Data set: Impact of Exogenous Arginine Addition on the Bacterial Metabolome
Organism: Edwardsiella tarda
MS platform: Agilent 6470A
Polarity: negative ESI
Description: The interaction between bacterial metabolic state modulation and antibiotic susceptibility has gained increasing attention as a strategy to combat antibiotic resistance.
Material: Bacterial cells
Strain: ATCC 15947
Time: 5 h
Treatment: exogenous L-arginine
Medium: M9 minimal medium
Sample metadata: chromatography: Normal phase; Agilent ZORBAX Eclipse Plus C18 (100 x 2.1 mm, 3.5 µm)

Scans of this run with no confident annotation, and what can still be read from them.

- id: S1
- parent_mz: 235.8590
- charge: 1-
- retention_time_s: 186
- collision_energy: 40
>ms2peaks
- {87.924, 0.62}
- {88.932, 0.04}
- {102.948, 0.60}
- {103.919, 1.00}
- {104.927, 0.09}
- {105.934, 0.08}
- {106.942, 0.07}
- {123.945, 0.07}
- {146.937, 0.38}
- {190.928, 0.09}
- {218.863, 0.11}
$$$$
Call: Reads as inorganic or metal-containing ion. The spectrum may be mixed.

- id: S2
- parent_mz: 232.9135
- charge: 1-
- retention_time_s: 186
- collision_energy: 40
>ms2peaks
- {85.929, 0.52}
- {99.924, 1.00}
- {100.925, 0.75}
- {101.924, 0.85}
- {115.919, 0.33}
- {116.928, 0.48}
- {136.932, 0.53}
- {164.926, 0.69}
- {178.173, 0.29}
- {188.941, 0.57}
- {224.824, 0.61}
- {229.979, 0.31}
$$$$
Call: Reads as inorganic or metal-containing ion. The spectrum may be mixed.

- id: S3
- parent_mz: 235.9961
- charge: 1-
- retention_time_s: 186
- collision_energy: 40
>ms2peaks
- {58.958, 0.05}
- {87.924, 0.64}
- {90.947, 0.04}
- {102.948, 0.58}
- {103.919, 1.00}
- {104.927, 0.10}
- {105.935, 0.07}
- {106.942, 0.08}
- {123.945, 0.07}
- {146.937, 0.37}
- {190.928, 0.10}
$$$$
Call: Reads as inorganic or metal-containing ion.

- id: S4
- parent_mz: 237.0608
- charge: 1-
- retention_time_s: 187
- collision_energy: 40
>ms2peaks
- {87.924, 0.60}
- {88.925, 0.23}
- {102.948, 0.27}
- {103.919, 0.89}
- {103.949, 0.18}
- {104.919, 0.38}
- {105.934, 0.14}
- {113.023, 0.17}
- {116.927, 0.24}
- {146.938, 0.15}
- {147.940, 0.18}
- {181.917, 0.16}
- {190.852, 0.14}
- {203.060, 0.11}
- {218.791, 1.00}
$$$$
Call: Reads as inorganic or metal-containing ion. The spectrum may be mixed.

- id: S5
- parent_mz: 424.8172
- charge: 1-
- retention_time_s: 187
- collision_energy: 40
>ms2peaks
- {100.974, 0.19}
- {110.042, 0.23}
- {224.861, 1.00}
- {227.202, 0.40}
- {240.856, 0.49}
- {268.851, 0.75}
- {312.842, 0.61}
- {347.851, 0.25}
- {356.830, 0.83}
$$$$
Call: Reads as inorganic or metal-containing ion.

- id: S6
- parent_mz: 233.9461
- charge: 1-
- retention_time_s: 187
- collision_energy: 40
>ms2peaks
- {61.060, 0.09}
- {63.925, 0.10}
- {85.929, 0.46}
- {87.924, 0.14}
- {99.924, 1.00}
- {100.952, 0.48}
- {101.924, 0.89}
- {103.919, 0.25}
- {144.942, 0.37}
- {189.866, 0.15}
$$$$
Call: Reads as inorganic or metal-containing ion. The spectrum may be mixed.

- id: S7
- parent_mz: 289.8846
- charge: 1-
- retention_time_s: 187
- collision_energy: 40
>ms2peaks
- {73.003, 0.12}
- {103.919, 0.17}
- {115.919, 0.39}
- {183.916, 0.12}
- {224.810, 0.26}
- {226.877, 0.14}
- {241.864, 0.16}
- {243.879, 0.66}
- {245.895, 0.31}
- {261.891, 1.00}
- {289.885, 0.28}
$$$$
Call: Reads as inorganic or metal-containing ion.

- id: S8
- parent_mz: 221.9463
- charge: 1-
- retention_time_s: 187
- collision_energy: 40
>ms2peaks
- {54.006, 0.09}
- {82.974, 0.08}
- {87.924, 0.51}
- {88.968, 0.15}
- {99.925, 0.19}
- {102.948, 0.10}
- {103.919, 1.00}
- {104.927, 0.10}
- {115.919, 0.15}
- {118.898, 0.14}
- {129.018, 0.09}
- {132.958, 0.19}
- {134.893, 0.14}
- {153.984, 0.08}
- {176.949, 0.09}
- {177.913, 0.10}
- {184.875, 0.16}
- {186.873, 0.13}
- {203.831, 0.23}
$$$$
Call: Reads as inorganic or metal-containing ion.

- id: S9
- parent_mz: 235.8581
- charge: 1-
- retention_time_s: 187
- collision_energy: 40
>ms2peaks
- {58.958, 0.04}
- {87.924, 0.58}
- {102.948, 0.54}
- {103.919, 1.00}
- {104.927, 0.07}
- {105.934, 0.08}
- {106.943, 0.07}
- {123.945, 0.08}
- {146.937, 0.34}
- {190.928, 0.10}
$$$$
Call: Reads as inorganic or metal-containing ion. The spectrum may be mixed.

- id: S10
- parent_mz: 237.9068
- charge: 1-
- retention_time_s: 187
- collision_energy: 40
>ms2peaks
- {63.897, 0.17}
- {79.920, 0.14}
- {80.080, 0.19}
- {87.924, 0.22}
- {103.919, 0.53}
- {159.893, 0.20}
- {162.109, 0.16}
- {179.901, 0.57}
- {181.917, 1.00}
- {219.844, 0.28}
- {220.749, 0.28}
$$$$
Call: Reads as inorganic or metal-containing ion. The spectrum may be mixed.

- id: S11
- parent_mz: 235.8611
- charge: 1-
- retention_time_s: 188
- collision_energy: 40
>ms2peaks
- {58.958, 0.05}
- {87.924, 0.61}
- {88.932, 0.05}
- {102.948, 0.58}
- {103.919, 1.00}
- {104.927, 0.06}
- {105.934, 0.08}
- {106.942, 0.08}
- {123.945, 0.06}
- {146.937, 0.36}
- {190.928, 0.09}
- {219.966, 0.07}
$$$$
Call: Reads as inorganic or metal-containing ion. The spectrum may be mixed.

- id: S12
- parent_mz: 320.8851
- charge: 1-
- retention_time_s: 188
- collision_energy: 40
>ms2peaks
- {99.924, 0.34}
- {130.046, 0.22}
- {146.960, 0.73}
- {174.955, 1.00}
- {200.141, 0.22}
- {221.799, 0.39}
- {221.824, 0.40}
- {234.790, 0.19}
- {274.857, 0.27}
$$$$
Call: Reads as inorganic or metal-containing ion.

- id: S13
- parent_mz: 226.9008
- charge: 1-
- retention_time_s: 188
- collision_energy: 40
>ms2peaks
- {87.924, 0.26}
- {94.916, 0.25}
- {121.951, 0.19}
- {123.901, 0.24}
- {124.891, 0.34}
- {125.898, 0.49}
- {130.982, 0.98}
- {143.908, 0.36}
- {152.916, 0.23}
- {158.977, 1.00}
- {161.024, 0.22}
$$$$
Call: Reads as inorganic or metal-containing ion. The spectrum may be mixed.

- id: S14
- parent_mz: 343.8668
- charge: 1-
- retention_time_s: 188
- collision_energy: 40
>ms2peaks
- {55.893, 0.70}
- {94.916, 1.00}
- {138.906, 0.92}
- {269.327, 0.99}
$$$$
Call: Reads as inorganic or metal-containing ion. The spectrum may be mixed.

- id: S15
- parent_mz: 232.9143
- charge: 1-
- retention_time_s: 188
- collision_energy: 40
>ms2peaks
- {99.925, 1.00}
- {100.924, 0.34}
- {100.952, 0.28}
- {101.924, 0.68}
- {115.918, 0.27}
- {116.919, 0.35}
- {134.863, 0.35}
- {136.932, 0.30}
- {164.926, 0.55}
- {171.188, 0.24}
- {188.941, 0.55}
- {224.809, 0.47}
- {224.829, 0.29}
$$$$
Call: Reads as inorganic or metal-containing ion. The spectrum may be mixed.

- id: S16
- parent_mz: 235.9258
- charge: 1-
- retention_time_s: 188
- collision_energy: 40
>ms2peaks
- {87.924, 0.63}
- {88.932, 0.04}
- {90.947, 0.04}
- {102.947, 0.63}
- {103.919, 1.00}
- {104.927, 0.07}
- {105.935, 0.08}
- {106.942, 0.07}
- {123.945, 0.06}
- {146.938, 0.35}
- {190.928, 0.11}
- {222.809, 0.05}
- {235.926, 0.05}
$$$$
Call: Reads as inorganic or metal-containing ion.

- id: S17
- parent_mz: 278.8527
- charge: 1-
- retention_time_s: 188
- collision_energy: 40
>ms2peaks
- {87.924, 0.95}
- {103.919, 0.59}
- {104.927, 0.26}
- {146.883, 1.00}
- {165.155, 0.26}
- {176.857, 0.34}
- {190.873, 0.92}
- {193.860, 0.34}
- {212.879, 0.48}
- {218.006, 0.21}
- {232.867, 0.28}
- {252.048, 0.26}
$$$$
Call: Reads as inorganic or metal-containing ion.

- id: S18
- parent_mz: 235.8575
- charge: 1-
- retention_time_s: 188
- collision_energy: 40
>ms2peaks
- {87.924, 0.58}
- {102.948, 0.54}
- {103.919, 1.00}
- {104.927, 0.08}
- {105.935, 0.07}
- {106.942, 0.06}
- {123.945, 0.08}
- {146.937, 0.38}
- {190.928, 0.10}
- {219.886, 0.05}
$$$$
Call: Reads as inorganic or metal-containing ion. The spectrum may be mixed.

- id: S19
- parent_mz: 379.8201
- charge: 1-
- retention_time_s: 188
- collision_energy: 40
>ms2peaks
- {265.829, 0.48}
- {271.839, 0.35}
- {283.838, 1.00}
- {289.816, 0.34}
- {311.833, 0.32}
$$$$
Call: Reads as inorganic or metal-containing ion.
